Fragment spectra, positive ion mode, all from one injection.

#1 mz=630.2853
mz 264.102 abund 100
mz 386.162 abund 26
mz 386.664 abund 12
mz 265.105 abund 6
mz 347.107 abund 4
Tentative formulas, best first: C32H44N3O8S+ (88% of fragment height). RT = 268 s

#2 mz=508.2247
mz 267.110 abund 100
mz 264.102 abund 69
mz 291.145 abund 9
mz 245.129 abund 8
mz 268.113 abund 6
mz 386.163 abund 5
Tentative formulas, best first: C26H35N3NaO4S+ (95% of fragment height). RT = 248 s

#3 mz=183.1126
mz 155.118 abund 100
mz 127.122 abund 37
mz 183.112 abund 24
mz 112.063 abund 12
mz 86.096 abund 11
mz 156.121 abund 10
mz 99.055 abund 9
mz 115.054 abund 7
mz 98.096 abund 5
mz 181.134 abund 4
Likely formula C9H14N2O2 ([M+H]+, ion C9H15N2O2+). Confidence 0.78. RT = 203 s.
Ranked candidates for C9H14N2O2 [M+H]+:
Cyclo(dehydroala-Leu), C=C1NC(=O)C(CC(C)C)NC1=O: 0.25
Brevibactin B, CC=C1NC(=O)C(C(C)C)NC1=O: 0.04
something else: 0.71
Fragment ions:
86.096 C5H12N+ (loss of C4H3NO2)
98.096 C6H12N+ (loss of C3H3NO2)
99.055 C4H7N2O+ (loss of C5H8O)
127.122 C7H15N2+ (loss of C2O2)
155.118 C8H15N2O+ (loss of CO)
183.112 C9H15N2O2+ (precursor)

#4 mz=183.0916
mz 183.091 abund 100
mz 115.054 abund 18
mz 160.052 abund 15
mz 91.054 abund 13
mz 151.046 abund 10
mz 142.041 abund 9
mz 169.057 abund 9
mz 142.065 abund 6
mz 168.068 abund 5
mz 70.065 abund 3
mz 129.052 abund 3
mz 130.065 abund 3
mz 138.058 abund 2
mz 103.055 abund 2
The ion is C12H11N2+. RT = 265 s

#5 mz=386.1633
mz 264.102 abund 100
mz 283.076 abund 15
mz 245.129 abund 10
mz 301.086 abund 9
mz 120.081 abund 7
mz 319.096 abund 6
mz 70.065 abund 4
Tentative composition C22H20N5O2+. May be an in-source fragment. Confidence 0.61. RT = 268 s.
Fragment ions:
70.065 C4H8N+
120.081 C8H10N+
264.102 C17H14NO2+
319.096 C21H11N4+ (loss of CH9NO2)

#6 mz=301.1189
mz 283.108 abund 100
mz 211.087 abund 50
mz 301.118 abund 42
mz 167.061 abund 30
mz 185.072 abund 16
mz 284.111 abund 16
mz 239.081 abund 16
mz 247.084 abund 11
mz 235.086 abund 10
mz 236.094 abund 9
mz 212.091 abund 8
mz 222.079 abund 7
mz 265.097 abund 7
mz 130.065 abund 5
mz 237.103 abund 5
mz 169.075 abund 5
[M+H]+ of C16H16N2O4; best candidate, uncertain: 3,4,5-trihydroxy-1-(9H-pyrido[3,4-b]indol-1-yl)pentan-1-one, O=C(CC(O)C(O)CO)c1nccc2c1[nH]c1ccccc12. Confidence 0.55. RT = 238 s.
Ranked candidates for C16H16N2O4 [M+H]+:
3,4,5-trihydroxy-1-(9H-pyrido[3,4-b]indol-1-yl)pentan-1-one, O=C(CC(O)C(O)CO)c1nccc2c1[nH]c1ccccc12: 0.55
3,4,5-trihydroxy-2-(9H-pyrido[3,4-b]indol-1-yl)pentanal, O=CC(c1nccc2c1[nH]c1ccccc12)C(O)C(O)CO: 0.04
something else: 0.41
Fragment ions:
130.065 C9H8N+
167.061 C11H7N2+
169.075 C11H9N2+
211.087 C13H11N2O+ (loss of C3H6O3)
235.086 C15H11N2O+ (loss of CH6O3)
237.103 C15H13N2O+ (loss of CH2O2 + H2O)
239.081 C14H11N2O2+ (loss of C2H6O2)
247.084 C13H13NO4+•
265.097 C16H13N2O2+ (loss of 2 H2O)
283.108 C16H15N2O3+ (loss of H2O)
301.118 C16H17N2O4+ (precursor)

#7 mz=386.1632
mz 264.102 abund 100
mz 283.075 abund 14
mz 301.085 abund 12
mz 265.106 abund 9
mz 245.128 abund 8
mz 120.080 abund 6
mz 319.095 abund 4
Tentative composition C22H20N5O2+. May be an in-source fragment. Confidence 0.61. RT = 269 s.
Fragment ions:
120.080 C8H10N+
264.102 C17H14NO2+
301.085 C18H11N3O2+•

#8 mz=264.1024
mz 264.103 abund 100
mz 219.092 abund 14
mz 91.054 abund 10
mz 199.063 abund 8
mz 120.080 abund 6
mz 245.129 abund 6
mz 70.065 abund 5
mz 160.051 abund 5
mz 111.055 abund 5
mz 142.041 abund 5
The ion is C17H14NO2+. This scan alone may not settle the call. RT = 247 s

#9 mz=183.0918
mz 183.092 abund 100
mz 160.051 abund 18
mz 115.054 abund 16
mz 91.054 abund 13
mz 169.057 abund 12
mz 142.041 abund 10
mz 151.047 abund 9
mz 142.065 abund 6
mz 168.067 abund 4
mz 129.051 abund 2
The ion is C12H11N2+. RT = 266 s

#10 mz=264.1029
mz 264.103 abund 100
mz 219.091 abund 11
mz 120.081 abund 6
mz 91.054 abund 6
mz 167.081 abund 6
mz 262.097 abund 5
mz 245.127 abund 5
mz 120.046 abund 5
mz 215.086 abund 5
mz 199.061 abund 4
Tentative composition C17H14NO2+. This scan alone may not settle the call. RT = 250 s

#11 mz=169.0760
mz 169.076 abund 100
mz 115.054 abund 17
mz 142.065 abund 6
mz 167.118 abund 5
[M+H]+ of C11H8N2; best candidate, uncertain: Norharman, c1ccc2c(c1)[nH]c1cnccc12. Class: Indoles and derivatives. Confidence 0.55. RT = 203 s.
Ranked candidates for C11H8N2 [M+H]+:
Norharman, c1ccc2c(c1)[nH]c1cnccc12: 0.55
5-Carboline, c1ccc2c(c1)[nH]c1ccncc12: 0.04
something else: 0.41
Fragment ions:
115.054 C9H7+ (loss of C2H2N2)
142.065 C10H8N+ (loss of HCN)
169.076 C11H9N2+ (precursor)

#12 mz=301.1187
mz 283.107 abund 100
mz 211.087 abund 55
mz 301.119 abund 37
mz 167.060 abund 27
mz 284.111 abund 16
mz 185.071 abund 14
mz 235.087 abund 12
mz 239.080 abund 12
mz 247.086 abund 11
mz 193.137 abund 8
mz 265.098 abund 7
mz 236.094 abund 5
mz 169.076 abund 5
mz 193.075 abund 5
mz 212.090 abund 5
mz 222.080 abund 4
[M+H]+ of C16H16N2O4; best candidate, uncertain: 3,4,5-trihydroxy-1-(9H-pyrido[3,4-b]indol-1-yl)pentan-1-one, O=C(CC(O)C(O)CO)c1nccc2c1[nH]c1ccccc12. Class: Harmala alkaloids. Confidence 0.55. RT = 249 s.
Ranked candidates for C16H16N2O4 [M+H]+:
3,4,5-trihydroxy-1-(9H-pyrido[3,4-b]indol-1-yl)pentan-1-one, O=C(CC(O)C(O)CO)c1nccc2c1[nH]c1ccccc12: 0.55
something else: 0.45
Fragment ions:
167.060 C11H7N2+
169.076 C11H9N2+
185.071 C11H9N2O+
193.075 C13H9N2+
211.087 C13H11N2O+ (loss of C3H6O3)
235.087 C15H11N2O+ (loss of CH6O3)
247.086 C16H11N2O+ (loss of 3 H2O)
265.098 C16H13N2O2+ (loss of 2 H2O)
283.107 C16H15N2O3+ (loss of H2O)
301.119 C16H17N2O4+ (precursor)

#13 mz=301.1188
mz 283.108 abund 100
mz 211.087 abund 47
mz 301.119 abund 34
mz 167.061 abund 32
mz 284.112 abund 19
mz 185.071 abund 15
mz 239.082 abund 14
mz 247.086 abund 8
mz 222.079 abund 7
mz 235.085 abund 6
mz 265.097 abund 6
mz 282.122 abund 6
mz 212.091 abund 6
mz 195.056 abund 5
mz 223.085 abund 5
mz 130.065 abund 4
[M+H]+ of C16H16N2O4; best candidate, uncertain: 3,4,5-trihydroxy-1-(9H-pyrido[3,4-b]indol-1-yl)pentan-1-one, O=C(CC(O)C(O)CO)c1nccc2c1[nH]c1ccccc12. Confidence 0.55. RT = 236 s.
Ranked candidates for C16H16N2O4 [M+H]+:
3,4,5-trihydroxy-1-(9H-pyrido[3,4-b]indol-1-yl)pentan-1-one, O=C(CC(O)C(O)CO)c1nccc2c1[nH]c1ccccc12: 0.55
3,4,5-trihydroxy-2-(9H-pyrido[3,4-b]indol-1-yl)pentanal, O=CC(c1nccc2c1[nH]c1ccccc12)C(O)C(O)CO: 0.04
something else: 0.41
Fragment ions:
130.065 C9H8N+
167.061 C11H7N2+
185.071 C11H9N2O+
195.056 C12H7N2O+
211.087 C13H11N2O+ (loss of C3H6O3)
239.082 C14H11N2O2+ (loss of C2H6O2)
247.086 C16H11N2O+ (loss of 3 H2O)
265.097 C16H13N2O2+ (loss of 2 H2O)
283.108 C16H15N2O3+ (loss of H2O)
301.119 C16H17N2O4+ (precursor)

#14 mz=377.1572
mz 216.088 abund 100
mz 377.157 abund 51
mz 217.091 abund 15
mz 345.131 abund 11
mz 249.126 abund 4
Likely formula C16H20N6O5 ([M+H]+, ion C16H21N6O5+). Confidence 0.75. RT = 259 s.
Ranked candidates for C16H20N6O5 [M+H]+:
COC(=O)NC(CCc1c(C)nc2n(C)c3nc[nH]c3c(=O)n12)C(=O)OC: 0.48
something else: 0.52
Fragment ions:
216.088 C10H10N5O+
345.131 C15H17N6O4+ (loss of CH4O)
377.157 C16H21N6O5+ (precursor)

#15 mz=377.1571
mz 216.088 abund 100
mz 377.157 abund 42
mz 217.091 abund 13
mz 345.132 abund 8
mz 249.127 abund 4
Likely formula C16H20N6O5 ([M+H]+, ion C16H21N6O5+). Confidence 0.75. RT = 258 s.
Ranked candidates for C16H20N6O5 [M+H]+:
COC(=O)NC(CCc1c(C)nc2n(C)c3nc[nH]c3c(=O)n12)C(=O)OC: 0.48
something else: 0.52
Fragment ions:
216.088 C10H10N5O+
377.157 C16H21N6O5+ (precursor)

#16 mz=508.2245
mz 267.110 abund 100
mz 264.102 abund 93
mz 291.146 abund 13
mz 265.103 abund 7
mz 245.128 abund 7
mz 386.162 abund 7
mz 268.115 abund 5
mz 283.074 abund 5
Tentative formulas, best first: C26H35N3NaO4S+ (95% of fragment height). RT = 268 s

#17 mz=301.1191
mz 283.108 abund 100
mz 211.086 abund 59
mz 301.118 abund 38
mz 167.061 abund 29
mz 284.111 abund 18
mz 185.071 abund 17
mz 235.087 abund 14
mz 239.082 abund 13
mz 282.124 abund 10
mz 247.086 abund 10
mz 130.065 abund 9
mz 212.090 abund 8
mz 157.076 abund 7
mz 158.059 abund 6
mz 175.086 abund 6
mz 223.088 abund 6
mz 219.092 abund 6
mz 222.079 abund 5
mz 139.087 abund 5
[M+H]+ of C16H16N2O4; best candidate, uncertain: 3,4,5-trihydroxy-1-(9H-pyrido[3,4-b]indol-1-yl)pentan-1-one, O=C(CC(O)C(O)CO)c1nccc2c1[nH]c1ccccc12. Confidence 0.55. RT = 235 s.
Ranked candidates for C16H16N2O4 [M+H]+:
3,4,5-trihydroxy-1-(9H-pyrido[3,4-b]indol-1-yl)pentan-1-one, O=C(CC(O)C(O)CO)c1nccc2c1[nH]c1ccccc12: 0.55
3,4,5-trihydroxy-2-(9H-pyrido[3,4-b]indol-1-yl)pentanal, O=CC(c1nccc2c1[nH]c1ccccc12)C(O)C(O)CO: 0.04
something else: 0.41
Fragment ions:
130.065 C9H8N+
139.087 C7H11N2O+
157.076 C10H9N2+
158.059 C10H8NO+
167.061 C11H7N2+
175.086 C10H11N2O+
185.071 C11H9N2O+
211.086 C13H11N2O+ (loss of C3H6O3)
219.092 C15H11N2+ (loss of CH6O4)
235.087 C15H11N2O+ (loss of CH6O3)
247.086 C16H11N2O+ (loss of 3 H2O)
283.108 C16H15N2O3+ (loss of H2O)
301.118 C16H17N2O4+ (precursor)

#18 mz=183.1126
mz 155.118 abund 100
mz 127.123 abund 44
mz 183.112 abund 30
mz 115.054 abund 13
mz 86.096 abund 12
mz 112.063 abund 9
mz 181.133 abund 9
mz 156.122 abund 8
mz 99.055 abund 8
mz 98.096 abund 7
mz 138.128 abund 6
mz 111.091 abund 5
Likely formula C9H14N2O2 ([M+H]+, ion C9H15N2O2+). Confidence 0.78. RT = 205 s.
Ranked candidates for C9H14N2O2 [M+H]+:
Cyclo(dehydroala-Leu), C=C1NC(=O)C(CC(C)C)NC1=O: 0.25
Brevibactin B, CC=C1NC(=O)C(C(C)C)NC1=O: 0.04
something else: 0.71
Fragment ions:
86.096 C5H12N+ (loss of C4H3NO2)
98.096 C6H12N+ (loss of C3H3NO2)
99.055 C4H7N2O+ (loss of C5H8O)
111.091 C6H11N2+ (loss of C3H4O2)
127.123 C7H15N2+ (loss of C2O2)
155.118 C8H15N2O+ (loss of CO)
183.112 C9H15N2O2+ (precursor)

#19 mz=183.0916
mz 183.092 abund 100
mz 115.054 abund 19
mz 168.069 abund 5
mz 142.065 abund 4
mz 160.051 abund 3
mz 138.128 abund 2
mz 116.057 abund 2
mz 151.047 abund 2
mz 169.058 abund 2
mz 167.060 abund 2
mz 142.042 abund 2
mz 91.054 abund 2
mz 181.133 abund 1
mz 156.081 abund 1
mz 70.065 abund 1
Likely Harman, Cc1nccc2c1[nH]c1ccccc12 (C12H10N2, [M+H]+). Class: Harmala alkaloids. Confidence 0.89. RT = 236 s.
Ranked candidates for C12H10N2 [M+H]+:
Harman, Cc1nccc2c1[nH]c1ccccc12: 0.89
something else: 0.11
Fragment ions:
91.054 C7H7+ (loss of C5H4N2)
115.054 C9H7+ (loss of C3H4N2)
142.065 C10H8N+ (loss of C2H3N)
156.081 C11H10N+ (loss of HCN)
167.060 C11H7N2+ (loss of CH4)
168.069 C11H8N2+•
183.092 C12H11N2+ (precursor)

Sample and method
Sample origin: Burkholderia
Acquired on: impact
This injection: genotype: hmgA variant; extract: ethyl acetate; medium: LB; strain: Burkholderia cenocepacia K56-2
Project: Burkholderia trimethoprim LB
Repository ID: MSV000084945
